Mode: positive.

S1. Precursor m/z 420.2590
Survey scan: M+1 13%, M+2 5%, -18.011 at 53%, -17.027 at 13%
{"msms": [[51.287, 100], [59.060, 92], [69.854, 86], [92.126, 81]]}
Ion formula probably C20H38NO8+. This scan alone may not settle the call. Some main peaks are unassigned, so the spectrum may be mixed. It comes off at 5.1 min. Energy setting: 30.

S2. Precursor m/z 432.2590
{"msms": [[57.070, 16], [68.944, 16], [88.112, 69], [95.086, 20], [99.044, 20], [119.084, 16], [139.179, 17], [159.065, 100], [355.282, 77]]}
By mass alone: 159.065 C7H11O4+, 99.044 C5H7O2+, 88.112 C5H14N+, 57.070 C4H9+. The spectrum may be mixed. It comes off at 5.1 min. Energy setting: 30.

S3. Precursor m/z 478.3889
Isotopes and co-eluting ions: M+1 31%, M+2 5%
{"msms": [[64.446, 3], [70.908, 4], [88.112, 100, "C5H14N+"], [90.246, 3], [176.255, 3], [191.292, 3], [249.702, 3], [380.417, 3]]}
The ion is C29H52NO4+. Likely class: Steroids and steroid derivatives. (p = 0.92). It comes off at 5.1 min. Energy setting: 30.

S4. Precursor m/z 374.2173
{"msms": [[68.143, 39], [88.112, 100, "C5H14N+"], [145.056, 36], [169.087, 51, "C9H13O3+"]]}
Ion formula probably C18H32NO7+. This scan alone may not settle the call. (p = 0.74) The spectrum may be mixed. It comes off at 5.1 min. Energy setting: 30.

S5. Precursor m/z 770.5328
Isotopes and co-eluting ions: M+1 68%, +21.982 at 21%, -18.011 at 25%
{"msms": [[86.096, 3], [184.073, 100, "C5H15NO4P+"], [185.078, 3], [770.534, 4, "C42H77NO9P+ (precursor)"]]}
Tentatively the lipid PC 34:4;O (C42H76NO9P, [M+H]+). (p = 0.67). It comes off at 5.1 min. Energy setting: 30.

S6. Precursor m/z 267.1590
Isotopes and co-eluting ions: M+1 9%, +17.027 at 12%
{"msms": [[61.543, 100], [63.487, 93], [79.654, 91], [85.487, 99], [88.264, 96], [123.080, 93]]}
The ion is C15H23O4+. This scan alone may not settle the call. Some main peaks are unassigned, so the spectrum may be mixed. It comes off at 5.1 min. Energy setting: 30.

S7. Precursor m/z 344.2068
{"msms": [[74.883, 30], [75.884, 33], [79.079, 27], [88.112, 100, "C5H14N+"], [123.081, 30, "C8H11O+"], [135.012, 36]]}
Ion formula probably C17H30NO6+. This ion alone may not settle the call. (p = 0.85) The spectrum may be mixed. It comes off at 5.1 min. Energy setting: 30.

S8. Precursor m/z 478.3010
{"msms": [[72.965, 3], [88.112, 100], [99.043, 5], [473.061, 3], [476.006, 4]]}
By mass alone: 88.112 C5H14N+. Tentative formulas, best first: C23H44NO9+ 0.59. The spectrum may be mixed. It comes off at 5.1 min. Energy setting: 30.

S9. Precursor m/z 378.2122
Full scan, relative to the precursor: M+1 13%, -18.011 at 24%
{"msms": [[57.034, 48, "C3H5O+"], [97.065, 100, "C6H9O+"], [99.044, 75, "C5H7O2+"], [101.059, 48, "C5H9O2+"], [113.059, 40, "C6H9O2+"], [131.069, 34, "C6H11O3+"], [134.992, 30, "C3H3O6+"], [237.885, 29]]}
Likely formula C17H28O8 ([M+NH4]+, ion C17H32NO8+). (p = 0.89). It comes off at 5.1 min. Energy setting: 30.
Chance of each structure for C17H28O8 [M+NH4]+: C(OCC(COCC1CO1)(COCC1CO1)COCC1CO1)C1CO1 (0.29); CCC(=O)OCC(COC(=O)CC)(COC(=O)CC)COC(=O)CC (0.05); none of these (0.66)

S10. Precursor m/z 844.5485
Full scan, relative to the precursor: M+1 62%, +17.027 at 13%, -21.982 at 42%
{"msms": [[125.000, 2], [184.073, 100, "C5H15NO4P+"], [185.077, 3], [661.474, 2]]}
Tentatively the lipid PC 40:9;O (C48H78NO9P, [M+H]+). This scan alone may not settle the call. (p = 0.67). It comes off at 5.1 min. Energy setting: 30.

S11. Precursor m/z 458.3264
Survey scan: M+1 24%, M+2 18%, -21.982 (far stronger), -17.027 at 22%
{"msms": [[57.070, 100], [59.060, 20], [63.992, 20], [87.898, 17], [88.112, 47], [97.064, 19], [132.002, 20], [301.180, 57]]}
By mass alone: 97.064 C6H9O+, 88.112 C5H14N+, 59.060 C2H7N2+, 57.070 C4H9+. It comes off at 5.1 min. Energy setting: 30.

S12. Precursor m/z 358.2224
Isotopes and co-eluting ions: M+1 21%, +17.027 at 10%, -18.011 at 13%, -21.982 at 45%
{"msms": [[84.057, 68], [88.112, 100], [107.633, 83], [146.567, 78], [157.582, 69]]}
Ion formula probably C18H32NO6+. This scan alone may not settle the call. Some main peaks are unassigned, so the spectrum may be mixed. It comes off at 5.1 min. Energy setting: 30.

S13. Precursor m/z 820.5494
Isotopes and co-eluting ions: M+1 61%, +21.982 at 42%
{"msms": [[86.096, 3], [184.073, 100, "C5H15NO4P+"], [185.077, 2]]}
Likely the lipid PC 38:7;O (C46H78NO9P, [M+H]+). (p = 0.89). It comes off at 5.1 min. Energy setting: 30.

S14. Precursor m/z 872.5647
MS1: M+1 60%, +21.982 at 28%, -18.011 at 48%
{"msms": [[184.073, 100, "C5H15NO4P+"], [185.077, 3]]}
Ion formula probably C46H83NO12P+. (p = 0.57). It comes off at 5.1 min. Energy setting: 30.

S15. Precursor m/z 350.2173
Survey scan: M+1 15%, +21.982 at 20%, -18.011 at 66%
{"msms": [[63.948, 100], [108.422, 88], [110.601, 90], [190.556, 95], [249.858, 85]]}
Ion formula probably C16H32NO7+. This scan alone may not settle the call. Some main peaks are unassigned, so the spectrum may be mixed. It comes off at 5.1 min. Energy setting: 30.

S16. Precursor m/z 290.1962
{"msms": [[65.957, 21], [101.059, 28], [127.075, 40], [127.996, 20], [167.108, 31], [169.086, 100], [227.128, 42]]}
Likely formula C14H24O5 ([M+NH4]+, ion C14H28NO5+). Some main peaks are unassigned, so the spectrum may be mixed. The spectrum may be mixed. It comes off at 5.1 min. Energy setting: 30.

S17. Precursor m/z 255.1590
{"msms": [[81.982, 57], [95.086, 62, "C7H11+"], [107.085, 63, "C8H11+"], [111.044, 100, "C6H7O2+"], [167.106, 78, "C10H15O2+ (loss of C4H8O2)"], [234.988, 64]]}
Ion formula probably C14H23O4+. (p = 0.59) The spectrum may be mixed. It comes off at 5.1 min. Energy setting: 30.
Chance of each structure for C14H22O4 [M+H]+: diethyl 2-(5-methylhexa-3,4-dien-2-yl)propanedioate, CCOC(=O)C(C(=O)OCC)C(C)C=C=C(C)C (0.09); COC1CC(OCC2C=CCCC2)C2COC1O2 (0.03); none of these (0.88)

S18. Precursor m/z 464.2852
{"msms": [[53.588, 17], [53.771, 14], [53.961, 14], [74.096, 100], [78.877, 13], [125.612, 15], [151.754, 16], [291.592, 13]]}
Ion formula probably C22H42NO9+. This ion alone may not settle the call. Some main peaks are unassigned, so the spectrum may be mixed. The spectrum may be mixed. It comes off at 5.1 min. Energy setting: 30.

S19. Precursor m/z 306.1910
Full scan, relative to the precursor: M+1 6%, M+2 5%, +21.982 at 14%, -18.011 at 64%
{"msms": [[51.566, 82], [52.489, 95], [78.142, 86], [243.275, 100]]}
Ion formula probably C14H28NO6+. This scan alone may not settle the call. Some main peaks are unassigned, so the spectrum may be mixed. It comes off at 5.1 min. Energy setting: 30.

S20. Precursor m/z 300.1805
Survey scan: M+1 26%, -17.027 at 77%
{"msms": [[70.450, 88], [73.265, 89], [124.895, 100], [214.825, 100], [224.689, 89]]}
Ion formula probably C15H26NO5+. This scan alone may not settle the call. Some main peaks are unassigned, so the spectrum may be mixed. It comes off at 5.1 min. Energy setting: 30.

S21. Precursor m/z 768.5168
{"msms": [[81.070, 3], [84.081, 3], [86.096, 3], [102.091, 9, "C5H12NO+"], [123.117, 4, "C9H15+"], [153.098, 2], [184.073, 100, "C5H15NO4P+"], [185.077, 3], [202.108, 4], [216.124, 3], [486.293, 2], [689.545, 2], [768.508, 5, "C42H75NO9P+ (precursor)"]]}
Likely the lipid PC 34:5;O (C42H74NO9P, [M+H]+). (p = 0.80) The spectrum may be mixed. It comes off at 5.1 min. Energy setting: 30.

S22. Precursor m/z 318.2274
{"msms": [[95.085, 37, "C7H11+"], [97.065, 94, "C6H9O+"], [99.044, 100, "C5H7O2+"], [101.060, 54, "C5H9O2+"], [113.059, 44, "C6H9O2+"], [115.076, 89, "C6H11O2+"], [210.922, 39], [227.028, 39]]}
Ion formula probably C16H32NO5+. (p = 0.83) The spectrum may be mixed. It comes off at 5.1 min. Energy setting: 30.

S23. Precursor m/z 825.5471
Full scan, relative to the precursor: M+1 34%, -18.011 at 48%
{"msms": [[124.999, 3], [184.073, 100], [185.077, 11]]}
The ion is C45H79NO10P+. What was isolated is the M+1 isotope of that ion. (p = 0.98). It comes off at 5.1 min. Energy setting: 30.

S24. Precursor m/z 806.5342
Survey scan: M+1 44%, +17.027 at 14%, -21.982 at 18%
{"msms": [[86.096, 4, "C5H12N+"], [184.073, 100, "C5H15NO4P+"], [185.076, 2], [806.530, 3, "C45H77NO9P+ (precursor)"]]}
Ion formula probably C45H77NO9P+. (p = 0.64). It comes off at 5.1 min. Energy setting: 30.

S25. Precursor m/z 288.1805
{"msms": [[88.076, 49, "C4H10NO+"], [105.891, 15], [106.086, 100, "C4H12NO2+"], [113.060, 17, "C6H9O2+"], [136.108, 14], [145.867, 14], [180.854, 13], [227.201, 25]]}
The ion is C14H26NO5+. This scan alone may not settle the call. (p = 0.96) The spectrum may be mixed. It comes off at 5.1 min. Energy setting: 30.

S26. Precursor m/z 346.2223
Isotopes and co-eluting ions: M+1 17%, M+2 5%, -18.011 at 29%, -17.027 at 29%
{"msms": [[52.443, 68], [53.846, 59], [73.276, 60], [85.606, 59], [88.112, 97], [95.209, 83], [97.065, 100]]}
Ion formula probably C17H32NO6+. Some main peaks are unassigned, so the spectrum may be mixed. It comes off at 5.1 min. Energy setting: 30.

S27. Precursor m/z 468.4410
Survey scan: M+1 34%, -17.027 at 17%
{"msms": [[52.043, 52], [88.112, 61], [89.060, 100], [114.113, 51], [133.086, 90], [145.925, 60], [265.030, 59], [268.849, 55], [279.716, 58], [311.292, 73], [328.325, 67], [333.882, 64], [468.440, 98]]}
Ion formula probably C29H58NO3+. It comes off at 5.1 min. Energy setting: 30.

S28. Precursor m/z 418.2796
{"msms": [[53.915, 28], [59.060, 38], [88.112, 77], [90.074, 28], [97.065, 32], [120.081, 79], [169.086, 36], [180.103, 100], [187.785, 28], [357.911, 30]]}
The ion is C21H40NO7+. This scan alone may not settle the call. The spectrum may be mixed. It comes off at 5.1 min. Energy setting: 30.

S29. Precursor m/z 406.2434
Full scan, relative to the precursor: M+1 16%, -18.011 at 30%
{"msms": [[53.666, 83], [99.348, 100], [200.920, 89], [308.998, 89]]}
Ion formula probably C19H36NO8+. This scan alone may not settle the call. Some main peaks are unassigned, so the spectrum may be mixed. It comes off at 5.1 min. Energy setting: 30.

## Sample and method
Organism or sample type: Caenorhabditis elegans
Instrument: Thermo Orbitrap ID-X Tribrid
Time: day 1 adult
Method: positive mode lipidomics, C18
Genotype: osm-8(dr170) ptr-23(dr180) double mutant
Medium: NGM plates with OP50, 51 mM NaCl
Material: whole worms (day 1 adults)
Run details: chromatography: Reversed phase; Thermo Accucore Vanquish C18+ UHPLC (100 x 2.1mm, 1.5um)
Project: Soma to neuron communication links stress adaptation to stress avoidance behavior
